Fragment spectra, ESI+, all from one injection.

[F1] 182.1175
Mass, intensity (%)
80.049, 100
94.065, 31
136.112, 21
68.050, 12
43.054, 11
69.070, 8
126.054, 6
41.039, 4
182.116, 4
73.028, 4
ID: Tentatively 4-methyl-2-(1h-pyrrol-1-yl)pentanoic acid, CC(C)CC(C(=O)O)n1cccc1 (C10H15NO2, [M+H]+). Likely class: Carboxylic acids and derivatives. tR 18.0 min.
Fragment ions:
m/z 41.039 C3H5+
m/z 43.054 C3H7+
m/z 68.050 C4H6N+
m/z 69.070 C5H9+
m/z 80.049 C5H6N+
m/z 94.065 C6H8N+
m/z 126.054 C6H8NO2+
m/z 136.112 C9H14N+
m/z 182.116 C10H16NO2+ (precursor)
Chance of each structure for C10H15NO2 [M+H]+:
4-methyl-2-(1h-pyrrol-1-yl)pentanoic acid, CC(C)CC(C(=O)O)n1cccc1 (0.70)
3-methyl-2-(pyrrol-1-ylmethyl)butanoic acid, CC(C)C(Cn1cccc1)C(=O)O (0.03)
none of these (0.27)

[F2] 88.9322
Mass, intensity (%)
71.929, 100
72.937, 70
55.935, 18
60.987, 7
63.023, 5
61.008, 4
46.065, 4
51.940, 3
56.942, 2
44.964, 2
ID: Reads as inorganic or metal-containing ion. tR 17.4 min.

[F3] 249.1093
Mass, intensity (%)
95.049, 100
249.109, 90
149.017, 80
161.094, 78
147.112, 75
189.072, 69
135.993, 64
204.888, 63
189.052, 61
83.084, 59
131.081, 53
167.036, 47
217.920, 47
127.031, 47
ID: Best ion formula, uncertain: C12H18NaO4+. Much of the strong signal is not assigned to this ion. tR 17.3 min.

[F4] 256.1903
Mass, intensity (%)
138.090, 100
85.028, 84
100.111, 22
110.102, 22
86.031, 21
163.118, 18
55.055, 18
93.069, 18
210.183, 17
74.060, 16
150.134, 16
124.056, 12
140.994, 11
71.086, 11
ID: Ion C14H26NO3+, likely [M+H]+ of C14H25NO3; structure open. tR 17.4 min.
Fragment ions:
m/z 55.055 C4H7+
m/z 71.086 C5H11+
m/z 74.060 C3H8NO+
m/z 85.028 C4H5O2+
m/z 100.111 C6H14N+
m/z 138.090 C8H12NO+
m/z 210.183 C13H24NO+

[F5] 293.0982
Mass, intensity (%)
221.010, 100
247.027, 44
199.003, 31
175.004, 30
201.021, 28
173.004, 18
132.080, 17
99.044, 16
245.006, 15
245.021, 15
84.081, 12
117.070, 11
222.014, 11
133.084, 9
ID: By mass alone: 117.070 C9H9+, 84.081 C5H10N+. tR 16.3 min.

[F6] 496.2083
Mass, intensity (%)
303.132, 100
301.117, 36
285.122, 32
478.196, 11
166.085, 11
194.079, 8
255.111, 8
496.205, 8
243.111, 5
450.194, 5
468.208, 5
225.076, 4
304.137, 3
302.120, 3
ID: Candidate ion formulas, none certain: C26H30N3O7+ 0.43. Mass differences fit H2O to 478.196. tR 17.5 min.

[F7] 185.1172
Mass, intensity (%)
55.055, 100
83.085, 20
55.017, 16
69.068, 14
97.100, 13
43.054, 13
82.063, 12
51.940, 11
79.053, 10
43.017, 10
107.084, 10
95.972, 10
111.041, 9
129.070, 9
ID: Ion C10H17O3+, likely [M+H]+ of C10H16O3; structure open. tR 17.2 min.
Fragment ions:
m/z 43.017 C2H3O+
m/z 43.054 C3H7+
m/z 55.017 C3H3O+
m/z 55.055 C4H7+
m/z 83.085 C6H11+
m/z 97.100 C7H13+
m/z 107.084 C8H11+

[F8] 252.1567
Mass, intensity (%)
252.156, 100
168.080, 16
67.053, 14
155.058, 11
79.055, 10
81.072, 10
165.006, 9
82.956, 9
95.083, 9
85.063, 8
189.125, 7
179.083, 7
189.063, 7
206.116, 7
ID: By mass alone: 67.053 C5H7+. tR 17.7 min.

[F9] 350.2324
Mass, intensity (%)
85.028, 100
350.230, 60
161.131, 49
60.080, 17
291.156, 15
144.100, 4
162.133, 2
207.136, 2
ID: Ion C20H32NO4+, likely [M+H]+ of C20H31NO4; structure open. Likely class: Fatty Acyls. tR 18.0 min.
Fragment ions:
m/z 60.080 C3H10N+
m/z 85.028 C4H5O2+
m/z 161.131 C12H17+
m/z 350.230 C20H32NO4+ (precursor)
Chance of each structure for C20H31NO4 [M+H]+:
CC(C)Cc1ccc(C(C)C(=O)OC(CC(=O)[O-])C[N+](C)(C)C)cc1 (in silico) (0.15)
none of these (0.85)

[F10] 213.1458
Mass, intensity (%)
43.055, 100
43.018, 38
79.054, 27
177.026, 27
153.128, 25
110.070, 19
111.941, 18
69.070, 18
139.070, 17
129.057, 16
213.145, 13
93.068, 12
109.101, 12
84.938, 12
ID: By mass alone: 110.070 C5H8N3+, 43.055 C3H7+. tR 17.9 min.

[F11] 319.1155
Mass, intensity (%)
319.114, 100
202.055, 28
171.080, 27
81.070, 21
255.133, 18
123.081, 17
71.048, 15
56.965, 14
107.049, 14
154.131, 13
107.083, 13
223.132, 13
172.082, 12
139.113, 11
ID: By mass alone: 123.081 C8H11O+, 81.070 C6H9+. tR 17.6 min.

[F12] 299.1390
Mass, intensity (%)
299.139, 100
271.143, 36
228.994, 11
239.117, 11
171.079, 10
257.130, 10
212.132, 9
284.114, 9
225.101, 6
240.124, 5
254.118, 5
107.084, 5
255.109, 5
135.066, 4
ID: Ion C17H19N2O3+, likely [M+H]+ of C17H18N2O3; structure open. tR 17.5 min.
Fragment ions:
m/z 171.079 C12H11O+
m/z 225.101 C14H13N2O+
m/z 239.117 C15H15N2O+
m/z 240.124 C15H16N2O+•
m/z 254.118 C16H16NO2+
m/z 257.130 C15H17N2O2+
m/z 271.143 C16H19N2O2+
m/z 284.114 C16H16N2O3+•
m/z 299.139 C17H19N2O3+ (precursor)

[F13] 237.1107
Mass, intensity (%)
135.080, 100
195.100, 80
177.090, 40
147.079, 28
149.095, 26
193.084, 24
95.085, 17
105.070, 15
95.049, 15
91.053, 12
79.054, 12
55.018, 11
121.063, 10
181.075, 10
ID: Best ion formula, uncertain: C13H17O4+. This spectrum alone may not be enough to confirm it. tR 17.7 min.
Fragment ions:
m/z 55.018 C3H3O+
m/z 79.054 C6H7+
m/z 91.053 C7H7+
m/z 95.049 C6H7O+
m/z 95.085 C7H11+
m/z 105.070 C8H9+
m/z 135.080 C9H11O+
m/z 149.095 C10H13O+
m/z 177.090 C11H13O2+
m/z 193.084 C11H13O3+
m/z 195.100 C11H15O3+

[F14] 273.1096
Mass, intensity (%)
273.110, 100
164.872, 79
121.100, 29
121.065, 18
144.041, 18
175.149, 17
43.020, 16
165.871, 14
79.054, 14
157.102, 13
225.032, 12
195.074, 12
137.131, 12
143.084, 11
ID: Best ion formula, uncertain: C14H18NaO4+. tR 17.4 min.

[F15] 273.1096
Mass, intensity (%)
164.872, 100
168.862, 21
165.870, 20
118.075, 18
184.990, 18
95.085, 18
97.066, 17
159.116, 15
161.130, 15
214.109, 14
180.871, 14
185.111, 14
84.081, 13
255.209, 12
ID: By mass alone: 159.116 C12H15+, 95.085 C7H11+, 84.081 C5H10N+. tR 16.8 min.

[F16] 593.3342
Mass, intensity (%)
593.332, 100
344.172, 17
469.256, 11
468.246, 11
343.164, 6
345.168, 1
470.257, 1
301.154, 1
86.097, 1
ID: Ion C33H45N4O6+, likely [M+H]+ of C33H44N4O6; structure open. Likely class: Tetrapyrroles and derivatives. tR 16.7 min.
Fragment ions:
m/z 86.097 C5H12N+
m/z 301.154 C17H21N2O3+
m/z 343.164 C19H23N2O4+
m/z 344.172 C19H24N2O4+•
m/z 468.246 C26H34N3O5+
m/z 469.256 C28H37O6+
m/z 593.332 C33H45N4O6+ (precursor)
Chance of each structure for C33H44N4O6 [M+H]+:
CCC1=C(C)C(Cc2[nH]c(C=C3N=C(CC4NC(=O)C(C)C4CC)C(C)=C3CCC(=O)O)c(CCC(=O)O)c2C)NC1=O (in silico) (0.19)
none of these (0.81)

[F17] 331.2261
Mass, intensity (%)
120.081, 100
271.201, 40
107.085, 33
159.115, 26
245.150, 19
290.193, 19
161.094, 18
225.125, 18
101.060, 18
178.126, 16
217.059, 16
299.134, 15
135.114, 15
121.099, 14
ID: By mass alone: 120.081 C8H10N+, 107.085 C8H11+. tR 17.9 min.

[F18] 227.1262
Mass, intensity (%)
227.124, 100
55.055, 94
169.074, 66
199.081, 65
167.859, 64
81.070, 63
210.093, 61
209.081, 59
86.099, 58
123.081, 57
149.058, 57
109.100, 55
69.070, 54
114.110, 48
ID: By mass alone: 123.081 C8H11O+, 81.070 C6H9+, 69.070 C5H9+, 55.055 C4H7+. tR 17.0 min.

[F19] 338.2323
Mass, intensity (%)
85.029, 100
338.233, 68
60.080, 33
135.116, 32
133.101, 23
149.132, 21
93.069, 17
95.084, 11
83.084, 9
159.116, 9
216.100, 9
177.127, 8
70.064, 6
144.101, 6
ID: Ion C19H32NO4+, likely [M+H]+ of C19H31NO4; structure open. tR 17.9 min.
Fragment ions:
m/z 60.080 C3H10N+
m/z 70.064 C4H8N+
m/z 85.029 C4H5O2+
m/z 93.069 C7H9+
m/z 133.101 C10H13+
m/z 135.116 C10H15+
m/z 144.101 C7H14NO2+
m/z 149.132 C11H17+
m/z 159.116 C12H15+
m/z 177.127 C12H17O+
m/z 338.233 C19H32NO4+ (precursor)

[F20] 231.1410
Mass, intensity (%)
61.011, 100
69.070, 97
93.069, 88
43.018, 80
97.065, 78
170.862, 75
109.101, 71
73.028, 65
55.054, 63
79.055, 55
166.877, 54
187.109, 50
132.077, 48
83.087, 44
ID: By mass alone: 109.101 C8H13+, 97.065 C6H9O+, 73.028 C3H5O2+, 69.070 C5H9+, 55.054 C4H7+, 43.018 C2H3O+. tR 17.8 min.

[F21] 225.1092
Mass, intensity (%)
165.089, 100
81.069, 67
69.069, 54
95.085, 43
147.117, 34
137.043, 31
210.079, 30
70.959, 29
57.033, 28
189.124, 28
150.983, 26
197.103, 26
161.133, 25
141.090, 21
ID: Best ion formula, uncertain: C10H18NaO4+. This spectrum alone may not be enough to confirm it. tR 17.2 min.
Fragment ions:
m/z 57.033 C3H5O+
m/z 69.069 C5H9+
m/z 81.069 C6H9+
m/z 95.085 C7H11+
m/z 141.090 C8H13O2+
m/z 165.089 C8H14NaO2+

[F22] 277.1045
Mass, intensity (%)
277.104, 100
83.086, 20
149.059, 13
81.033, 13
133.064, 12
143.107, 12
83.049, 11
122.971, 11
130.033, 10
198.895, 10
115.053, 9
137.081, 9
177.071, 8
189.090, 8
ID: Best ion formula, uncertain: C13H18NaO5+. tR 17.7 min.

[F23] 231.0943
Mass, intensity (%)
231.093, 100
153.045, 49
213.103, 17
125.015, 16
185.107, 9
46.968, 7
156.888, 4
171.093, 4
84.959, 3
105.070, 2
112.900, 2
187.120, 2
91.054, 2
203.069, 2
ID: Best ion formula, uncertain: C14H16OP+. This spectrum alone may not be enough to confirm it. tR 16.8 min.
Fragment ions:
m/z 46.968 OP+
m/z 125.015 C6H6OP+
m/z 153.045 C8H10OP+
m/z 231.093 C14H16OP+ (precursor)
Chance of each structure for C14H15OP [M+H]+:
Ethyldiphenylphosphine oxide, CCP(=O)(c1ccccc1)c1ccccc1 (0.48)
none of these (0.52)

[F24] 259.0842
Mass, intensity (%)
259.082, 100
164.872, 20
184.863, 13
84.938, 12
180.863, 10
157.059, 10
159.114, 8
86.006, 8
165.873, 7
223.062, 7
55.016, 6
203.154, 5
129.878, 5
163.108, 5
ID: Mass differences fit 2 H2O to 223.062. tR 16.7 min.

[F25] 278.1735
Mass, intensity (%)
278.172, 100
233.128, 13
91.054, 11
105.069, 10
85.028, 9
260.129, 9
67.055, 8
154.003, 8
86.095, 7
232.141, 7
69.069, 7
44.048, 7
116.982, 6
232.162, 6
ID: Best ion formula, uncertain: C14H25NNaO3+. This ion alone may not settle the call. tR 17.4 min.

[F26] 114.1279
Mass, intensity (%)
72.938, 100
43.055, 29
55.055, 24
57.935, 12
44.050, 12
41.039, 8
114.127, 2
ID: Best ion formula, uncertain: C7H16N+. This spectrum alone may not be enough to confirm it. Much of the strong signal is not assigned to this ion. tR 16.5 min.

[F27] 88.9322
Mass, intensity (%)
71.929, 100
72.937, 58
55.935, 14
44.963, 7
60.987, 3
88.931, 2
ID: Reads as inorganic or metal-containing ion. tR 16.6 min.

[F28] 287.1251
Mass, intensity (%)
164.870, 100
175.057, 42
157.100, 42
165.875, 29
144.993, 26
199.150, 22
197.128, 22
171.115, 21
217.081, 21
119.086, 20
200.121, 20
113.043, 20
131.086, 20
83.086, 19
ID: Best ion formula, uncertain: C15H20NaO4+. Much of the strong signal is not assigned to this ion. tR 17.8 min.

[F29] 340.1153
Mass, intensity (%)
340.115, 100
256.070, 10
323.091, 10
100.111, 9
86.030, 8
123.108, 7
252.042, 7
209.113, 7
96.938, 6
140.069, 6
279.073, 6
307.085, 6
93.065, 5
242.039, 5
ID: By mass alone: 100.111 C6H14N+. tR 17.5 min.

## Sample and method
Sample origin: Homo sapiens
Acquired on: 6545 Q-TOF LC/MS
Title: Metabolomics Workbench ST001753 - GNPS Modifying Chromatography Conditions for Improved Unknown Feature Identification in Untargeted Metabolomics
